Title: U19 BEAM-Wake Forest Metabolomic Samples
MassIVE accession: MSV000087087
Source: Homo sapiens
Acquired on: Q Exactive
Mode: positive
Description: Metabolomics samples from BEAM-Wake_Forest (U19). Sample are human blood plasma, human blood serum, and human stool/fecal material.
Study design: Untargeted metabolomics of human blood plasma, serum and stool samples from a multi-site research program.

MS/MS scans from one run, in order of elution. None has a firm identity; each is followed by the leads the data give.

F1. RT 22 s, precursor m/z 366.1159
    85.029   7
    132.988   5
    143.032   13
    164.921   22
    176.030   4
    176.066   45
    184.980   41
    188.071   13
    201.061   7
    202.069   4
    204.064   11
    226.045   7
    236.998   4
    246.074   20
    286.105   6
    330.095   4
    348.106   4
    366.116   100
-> Ion formula C15H21NNaO8+; adduct and structure open. This scan alone may not settle the call.

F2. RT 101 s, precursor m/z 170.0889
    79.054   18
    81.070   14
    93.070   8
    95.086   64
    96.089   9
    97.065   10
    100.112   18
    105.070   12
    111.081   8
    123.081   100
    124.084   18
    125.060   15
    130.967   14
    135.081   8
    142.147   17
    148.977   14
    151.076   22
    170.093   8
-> Ion formula probably C9H13O3+. The selected precursor is its M+1 isotope peak.

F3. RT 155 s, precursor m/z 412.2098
    60.081   6 C3H10N+
    86.097   20 C5H12N+
    104.107   100 C5H14NO+
    105.111   4
    109.101   5 C8H13+
    125.000   6 C2H6O4P+
    184.074   93 C5H15NO4P+
    185.078   4
    229.144   5 C12H21O4+ (C5H14NO4P lost)
    394.199   5 C17H33NO7P+ (H2O lost)
    412.210   18 C17H35NO8P+ (precursor)
-> A weak lead: LPC 9:1;O, C17H34NO8P, [M+H]+.

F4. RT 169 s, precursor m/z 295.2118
    57.034   4 C3H5O+
    59.050   100 C3H7O+
    80.948   7
    90.977   29
    103.076   34 C5H11O2+ (C9H20O4 lost)
    117.091   7 C6H13O2+ (C8H18O4 lost)
    158.964   14
    161.118   7 C8H17O3+ (C6H14O3 lost)
    250.180   4
    278.176   8
-> Ion C14H31O6+, likely [M+H]+ of C14H30O6; structure open. This scan alone may not settle the call.

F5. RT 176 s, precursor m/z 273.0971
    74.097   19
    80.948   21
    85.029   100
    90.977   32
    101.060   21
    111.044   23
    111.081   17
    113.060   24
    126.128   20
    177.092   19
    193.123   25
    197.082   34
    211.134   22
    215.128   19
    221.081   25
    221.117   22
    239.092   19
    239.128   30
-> Losses from the precursor: C6H10O5 to 111.044. Low-mass fragments fit 113.060 C6H9O2+, 111.081 C7H11O+, 111.044 C6H7O2+, 101.060 C5H9O2+, 85.029 C4H5O2+. No formula scored well. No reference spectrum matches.

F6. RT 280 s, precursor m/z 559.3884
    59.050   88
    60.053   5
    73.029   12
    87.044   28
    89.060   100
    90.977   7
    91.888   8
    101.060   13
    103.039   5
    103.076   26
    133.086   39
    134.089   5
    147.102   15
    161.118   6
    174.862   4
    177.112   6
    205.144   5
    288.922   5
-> Low-mass fragments fit 161.118 C8H17O3+, 147.102 C7H15O3+, 133.086 C6H13O3+, 103.076 C5H11O2+, 101.060 C5H9O2+, 89.060 C4H9O2+, 87.044 C4H7O2+, 73.029 C3H5O2+, 59.050 C3H7O+. Possible markers: 133.086 (polyethylene glycol unit), 89.060 (polyethylene glycol unit). No formula scored well. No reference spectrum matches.

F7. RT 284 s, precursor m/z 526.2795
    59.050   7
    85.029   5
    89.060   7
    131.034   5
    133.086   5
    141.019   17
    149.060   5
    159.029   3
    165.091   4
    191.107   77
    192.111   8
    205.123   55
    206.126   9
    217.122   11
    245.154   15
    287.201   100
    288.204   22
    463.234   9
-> Low-mass fragments fit 141.019 C6H5O4+, 89.060 C4H9O2+, 85.029 C4H5O2+, 59.050 C3H7O+. No formula scored well. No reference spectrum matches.

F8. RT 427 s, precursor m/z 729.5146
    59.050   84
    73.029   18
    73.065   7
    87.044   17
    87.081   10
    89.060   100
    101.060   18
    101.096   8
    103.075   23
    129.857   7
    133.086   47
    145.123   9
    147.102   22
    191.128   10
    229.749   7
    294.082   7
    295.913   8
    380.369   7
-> Ranked ion formulas (unconfirmed): C40H73O11+, score 0.72. The first would be C40H72O11 as [M+H]+. Assuming C40H73O11+: fragment formulas: 191.128 C9H19O4+, 147.102 C7H15O3+, 145.123 C8H17O2+, 103.075 C5H11O2+, 101.096 C6H13O+, 101.060 C5H9O2+, 87.081 C5H11O+, 87.044 C4H7O2+, 73.065 C4H9O+, 73.029 C3H5O2+, 59.050 C3H7O+. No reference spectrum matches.

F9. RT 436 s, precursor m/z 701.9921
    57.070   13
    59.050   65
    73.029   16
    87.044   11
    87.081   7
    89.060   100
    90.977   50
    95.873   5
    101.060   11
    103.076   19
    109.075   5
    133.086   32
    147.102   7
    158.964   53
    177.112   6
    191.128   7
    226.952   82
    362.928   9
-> Low-mass fragments fit 147.102 C7H15O3+, 133.086 C6H13O3+, 103.076 C5H11O2+, 101.060 C5H9O2+, 89.060 C4H9O2+, 87.081 C5H11O+, 87.044 C4H7O2+, 73.029 C3H5O2+, 59.050 C3H7O+, 57.070 C4H9+. Possible markers: 133.086 (polyethylene glycol unit), 89.060 (polyethylene glycol unit). No formula scored well. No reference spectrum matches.

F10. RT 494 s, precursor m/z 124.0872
    54.034   1 C3H4N+ (C3H6N2 lost)
    56.050   1 C3H6N+ (C3H4N2 lost)
    59.061   1
    68.050   1 C4H6N+ (C2H4N2 lost)
    81.045   5 C4H5N2+ (C2H5N lost)
    82.053   8
    83.061   9 C4H7N2+ (C2H3N lost)
    84.045   19
    107.061   3 C6H7N2+ (NH3 lost)
    124.087   100 C6H10N3+ (precursor)
-> Ion formula C6H10N3+; adduct and structure open.

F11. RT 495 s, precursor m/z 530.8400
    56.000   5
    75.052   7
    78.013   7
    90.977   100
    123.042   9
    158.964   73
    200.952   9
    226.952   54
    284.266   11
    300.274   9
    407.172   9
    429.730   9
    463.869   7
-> Reads as salt cluster ion (C5H9O12Cl2Na7K+).
